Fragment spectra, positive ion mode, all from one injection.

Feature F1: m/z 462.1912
(71.086,86)[C5H11+] (99.081,150)[C6H11O+] (114.037,999)[C5H8NS+] (116.017,89)[C4H6NOS+] (162.022,298)[C5H8NO3S+] (177.033,263)
(179.049,283) (212.110,634)[C11H18NOS+] (240.106,141)[C12H18NO2S+] (315.137,645)[C14H23N2O4S+]
Ion formula probably C19H32N3O8S+. Eluted at 201 s.

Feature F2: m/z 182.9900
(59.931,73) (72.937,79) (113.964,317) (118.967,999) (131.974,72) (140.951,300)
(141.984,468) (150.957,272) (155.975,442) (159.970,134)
Likely inorganic or metal-containing ion. Eluted at 217 s.

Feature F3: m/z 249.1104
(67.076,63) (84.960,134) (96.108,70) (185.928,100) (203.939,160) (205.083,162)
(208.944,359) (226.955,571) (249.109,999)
Likely inorganic or metal-containing ion. Eluted at 217 s.

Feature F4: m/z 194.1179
(58.066,187)[C3H8N+] (71.952,71) (107.049,45)[C7H7O+ loss of C4H9NO] (111.968,18) (112.967,13) (130.967,18)
(135.044,603)[C8H7O2+ loss of C3H9N] (136.048,19) (148.977,33) (194.118,999)[C11H16NO2+ (precursor)]
The ion is C11H16NO2+. This scan alone may not settle the call. Eluted at 209 s.
Candidates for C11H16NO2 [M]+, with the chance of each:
- (4-carboxyphenyl)methyl-trimethylazanium, C[N+](C)(C)Cc1ccc(C(=O)O)cc1 34%
- other 66%

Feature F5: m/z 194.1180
(53.918,7) (58.066,225)[C3H8N+] (102.939,7) (107.049,29)[C7H7O+ loss of C4H9NO] (118.107,8) (135.044,631)[C8H7O2+ loss of C3H9N]
(136.048,19) (166.905,8) (188.925,14) (194.118,999)[C11H16NO2+ (precursor)]
[M]+ of C11H16NO2; best candidate, uncertain: (4-carboxyphenyl)methyl-trimethylazanium, C[N+](C)(C)Cc1ccc(C(=O)O)cc1. Eluted at 149 s.
Candidates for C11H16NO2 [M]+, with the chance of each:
- (4-carboxyphenyl)methyl-trimethylazanium, C[N+](C)(C)Cc1ccc(C(=O)O)cc1 58%
- (3-carboxyphenyl)methyl-trimethylazanium, C[N+](C)(C)Cc1cccc(C(=O)O)c1 6%
- other 36%

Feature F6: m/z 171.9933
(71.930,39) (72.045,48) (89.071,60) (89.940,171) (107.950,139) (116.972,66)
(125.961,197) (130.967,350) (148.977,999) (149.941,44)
Likely inorganic or metal-containing ion. Eluted at 205 s.

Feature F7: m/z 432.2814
(57.991,39) (70.065,44) (71.088,46) (87.044,65)[C4H7O2+] (89.060,999)[C4H9O2+ from *CCOCCO] (133.086,665)[C6H13O3+ from *CCOCCOCCO]
(148.188,49) (177.113,109)[C8H17O4+ from *CCOCCOCCOCCO] (265.195,55) (415.252,62)
Likely Nonaethylene glycol, OCCOCCOCCOCCOCCOCCOCCOCCOCCO (C18H38O10, [M+NH4]+). Likely class: Organooxygen compounds. Eluted at 157 s.
Candidates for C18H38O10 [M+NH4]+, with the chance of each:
- Nonaethylene glycol, OCCOCCOCCOCCOCCOCCOCCOCCOCCO 86%
- other 14%

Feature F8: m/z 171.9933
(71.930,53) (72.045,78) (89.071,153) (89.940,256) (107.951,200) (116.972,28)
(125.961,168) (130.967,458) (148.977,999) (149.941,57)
Likely inorganic or metal-containing ion. Eluted at 133 s.

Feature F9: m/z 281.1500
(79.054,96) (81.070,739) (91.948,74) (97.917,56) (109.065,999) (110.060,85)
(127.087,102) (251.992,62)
Candidate ion formulas, none certain: C14H21N2O4+ (score 0.85, explains 79%). The first would be C14H20N2O4 as [M+H]+. Under C14H21N2O4+: assigned ions: 127.087 C6H11N2O+, 110.060 C6H8NO+, 109.065 C7H9O+, 81.070 C6H9+, 79.054 C6H7+. Eluted at 208 s.

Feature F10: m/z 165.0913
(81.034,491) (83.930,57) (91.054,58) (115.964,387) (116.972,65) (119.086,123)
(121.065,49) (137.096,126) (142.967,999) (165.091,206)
The ion is C10H13O2+. Some main peaks are unassigned, so the spectrum may be mixed. Eluted at 211 s.

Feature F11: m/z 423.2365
(70.066,207)[C4H8N+] (110.071,331)[C5H8N3+] (116.077,39) (141.102,189)[C7H13N2O+] (156.077,999)[C6H10N3O2+] (169.097,448)[C8H13N2O2+]
(255.146,147)[C11H19N4O3+] (268.167,46)[C13H22N3O3+] (325.826,42) (423.237,203)[C19H31N6O5+ (precursor)]
Ion C19H31N6O5+, likely [M+H]+ of C19H30N6O5; structure open. Likely class: Polypeptides. Eluted at 139 s.
Candidates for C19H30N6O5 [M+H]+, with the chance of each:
- CC(NC(=O)C1CCCN1)C(=O)NC(C(=O)NC(Cc1cnc[nH]1)C(=O)O)C(C)C (in silico) 13%
- CC(N)C(=O)N1CCCC1C(=O)NC(C(=O)NC(Cc1cnc[nH]1)C(=O)O)C(C)C (in silico) 8%
- other 79%

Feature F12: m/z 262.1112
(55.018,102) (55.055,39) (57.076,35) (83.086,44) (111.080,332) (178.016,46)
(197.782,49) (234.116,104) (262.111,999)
Candidate ion formulas, none certain: C11H20NO4S+ (score 0.55, explains 72%). Under C11H20NO4S+: main product ions: 234.116 C10H20NO3S+, 111.080 C7H11O+, 83.086 C6H11+, 55.055 C4H7+, 55.018 C3H3O+. Neutral losses: CO to 234.116. Eluted at 206 s.

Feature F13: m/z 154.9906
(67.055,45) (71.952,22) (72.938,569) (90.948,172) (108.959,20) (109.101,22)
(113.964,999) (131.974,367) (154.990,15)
Likely inorganic or metal-containing ion. Eluted at 189 s.

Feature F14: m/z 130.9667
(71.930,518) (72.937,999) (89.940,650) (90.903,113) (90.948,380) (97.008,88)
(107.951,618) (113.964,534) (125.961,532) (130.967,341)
Likely inorganic or metal-containing ion. Eluted at 134 s.

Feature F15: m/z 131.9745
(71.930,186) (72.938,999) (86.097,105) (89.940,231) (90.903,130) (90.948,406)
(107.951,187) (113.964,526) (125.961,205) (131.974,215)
Likely inorganic or metal-containing ion. Eluted at 167 s.

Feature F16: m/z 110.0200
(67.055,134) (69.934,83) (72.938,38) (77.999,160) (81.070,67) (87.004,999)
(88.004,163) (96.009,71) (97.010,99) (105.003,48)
Not annotated. Eluted at 198 s.

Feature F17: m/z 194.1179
(58.066,178)[C3H8N+] (71.952,12) (84.960,14) (107.049,45)[C7H7O+ loss of C4H9NO] (111.968,12) (135.044,646)[C8H7O2+ loss of C3H9N]
(136.047,44) (148.977,15) (188.924,12) (194.118,999)[C11H16NO2+ (precursor)]
[M]+ of C11H16NO2; best candidate, uncertain: (4-carboxyphenyl)methyl-trimethylazanium, C[N+](C)(C)Cc1ccc(C(=O)O)cc1. Eluted at 179 s.
Candidates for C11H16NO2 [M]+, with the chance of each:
- (4-carboxyphenyl)methyl-trimethylazanium, C[N+](C)(C)Cc1ccc(C(=O)O)cc1 58%
- (3-carboxyphenyl)methyl-trimethylazanium, C[N+](C)(C)Cc1cccc(C(=O)O)c1 6%
- other 36%

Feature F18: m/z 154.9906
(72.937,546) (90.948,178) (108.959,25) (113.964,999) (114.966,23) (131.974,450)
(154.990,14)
Likely inorganic or metal-containing ion. Eluted at 158 s.

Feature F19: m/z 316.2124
(62.061,41)[C2H8NO+] (81.070,43)[C6H9+] (102.092,999)[C5H12NO+] (123.117,295)[C9H15+] (184.170,48)[C11H22NO+] (202.008,34)
(258.767,42) (311.124,41) (316.212,460)[C16H30NO5+ (precursor)]
Ion C16H30NO5+, likely [M+H]+ of C16H29NO5; structure open. Likely class: Fatty Acyls. Eluted at 126 s.
Candidates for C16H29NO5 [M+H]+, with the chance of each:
- COC(=O)CCC(=O)OCCN1C(C)(C)CC(O)CC1(C)C 11%
- CC1(C)CC(OC(=O)CCCC(=O)O)CC(C)(C)N1CCO (in silico) 3%
- COC(=O)CCC(=O)OC1CC(C)(C)N(CCO)C(C)(C)C1 (in silico) 3%
- other 83%

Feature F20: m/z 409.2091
(50.975,45) (84.081,304)[C5H10N+] (129.102,999)[C6H13N2O+] (184.108,63)[C8H14N3O2+] (209.092,83)[C10H13N2O3+] (226.120,200)
(286.938,55) (310.726,56) (348.050,55) (409.208,58)[C19H29N4O6+ (precursor)]
Likely Asp-Lys-Phe, NCCCCC(NC(=O)C(N)CC(=O)O)C(=O)NC(Cc1ccccc1)C(=O)O or a close isomer (C19H28N4O6, [M+H]+). Likely class: Polypeptides. Eluted at 145 s.
Candidates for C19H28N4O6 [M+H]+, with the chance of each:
- Asp-Lys-Phe, NCCCCC(NC(=O)C(N)CC(=O)O)C(=O)NC(Cc1ccccc1)C(=O)O 71%
- other 29%

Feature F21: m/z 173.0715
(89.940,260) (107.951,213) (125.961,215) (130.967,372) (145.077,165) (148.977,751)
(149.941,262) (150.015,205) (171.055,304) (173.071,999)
Ion formula probably C10H9N2O+. This scan alone may not settle the call. Some main peaks are unassigned, so the spectrum may be mixed. Eluted at 180 s.

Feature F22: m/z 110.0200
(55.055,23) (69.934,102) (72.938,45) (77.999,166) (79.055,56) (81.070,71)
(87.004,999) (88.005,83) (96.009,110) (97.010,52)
Unassigned. Eluted at 135 s.

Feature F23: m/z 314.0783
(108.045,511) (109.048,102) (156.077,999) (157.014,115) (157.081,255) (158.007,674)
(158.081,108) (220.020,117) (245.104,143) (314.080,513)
Fragments with one fitting formula: 158.081 C7H12NO3+, 156.077 C6H10N3O2+, 108.045 C6H6NO+. Eluted at 220 s.

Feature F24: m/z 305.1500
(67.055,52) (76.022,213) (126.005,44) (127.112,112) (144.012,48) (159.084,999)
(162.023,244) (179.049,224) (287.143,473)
Ion formula probably C16H21N2O4+. This ion alone may not settle the call. Some main peaks are unassigned, so the spectrum may be mixed. Eluted at 197 s.

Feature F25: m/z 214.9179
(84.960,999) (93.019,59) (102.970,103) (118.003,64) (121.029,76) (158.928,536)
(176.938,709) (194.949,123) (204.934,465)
Likely inorganic or metal-containing ion. Eluted at 208 s.

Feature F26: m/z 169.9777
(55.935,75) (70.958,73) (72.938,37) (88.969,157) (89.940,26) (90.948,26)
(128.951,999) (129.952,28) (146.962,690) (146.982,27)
Likely inorganic or metal-containing ion. Eluted at 209 s.

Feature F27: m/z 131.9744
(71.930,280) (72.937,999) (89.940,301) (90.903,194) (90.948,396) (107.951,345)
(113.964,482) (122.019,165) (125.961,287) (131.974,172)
Likely inorganic or metal-containing ion. Eluted at 212 s.

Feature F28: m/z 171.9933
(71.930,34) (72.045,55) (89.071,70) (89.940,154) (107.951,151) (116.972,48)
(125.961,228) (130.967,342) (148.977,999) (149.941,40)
Likely inorganic or metal-containing ion. Eluted at 166 s.

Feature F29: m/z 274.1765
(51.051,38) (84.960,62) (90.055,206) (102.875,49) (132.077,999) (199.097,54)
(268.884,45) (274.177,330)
Candidate ion formulas, none certain: C12H24N3O4+ (score 0.51, explains 66%). The first would be C12H23N3O4 as [M+H]+. Under C12H24N3O4+: fragments: 199.097 C10H15O4+, 132.077 C4H10N3O2+, 90.055 C3H8NO2+. Eluted at 129 s.

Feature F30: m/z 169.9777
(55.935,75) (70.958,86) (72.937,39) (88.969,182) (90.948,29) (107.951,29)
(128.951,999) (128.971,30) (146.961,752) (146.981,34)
Likely inorganic or metal-containing ion. Eluted at 174 s.

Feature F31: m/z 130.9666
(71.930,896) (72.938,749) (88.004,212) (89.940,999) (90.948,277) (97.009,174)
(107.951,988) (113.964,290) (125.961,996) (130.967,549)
Probably not a sample metabolite as such: iron adduct ion, FeC2H5NO2+. Eluted at 218 s.

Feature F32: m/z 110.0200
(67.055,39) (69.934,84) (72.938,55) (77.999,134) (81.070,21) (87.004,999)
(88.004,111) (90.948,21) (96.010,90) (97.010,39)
Probably not a sample metabolite as such: magnesium adduct ion, MgC2H4N3O+. This scan alone may not settle the call. Eluted at 167 s.

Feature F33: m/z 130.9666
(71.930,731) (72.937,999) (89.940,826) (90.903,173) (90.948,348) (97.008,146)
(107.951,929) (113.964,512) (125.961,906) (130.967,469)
Probably not a sample metabolite as such: iron adduct ion, FeC2H5NO2+. Eluted at 169 s.

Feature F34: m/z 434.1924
(62.925,53) (86.097,213)[C5H12N+] (91.916,52) (94.902,59) (104.107,999)[C5H14NO+] (146.982,110)[C2H5NaO4P+]
(161.005,65) (375.119,586)[C14H25NaO8P+ loss of C3H9N] (386.311,58)
Ion C17H34NNaO8P+, likely [M+Na]+ of C17H34NO8P; structure open. Likely class: Glycerophospholipids. Eluted at 161 s.

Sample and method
Species: Mus musculus
Mass spectrometer: Q Exactive
Study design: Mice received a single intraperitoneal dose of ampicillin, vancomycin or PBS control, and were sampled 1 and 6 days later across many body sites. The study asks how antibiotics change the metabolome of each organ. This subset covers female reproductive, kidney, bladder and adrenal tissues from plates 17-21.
Extract: methanol-water (1:1)
Sex: female
Material: vagina
Method: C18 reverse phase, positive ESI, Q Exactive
Study: ABX 3D Mouse Plates 17-21
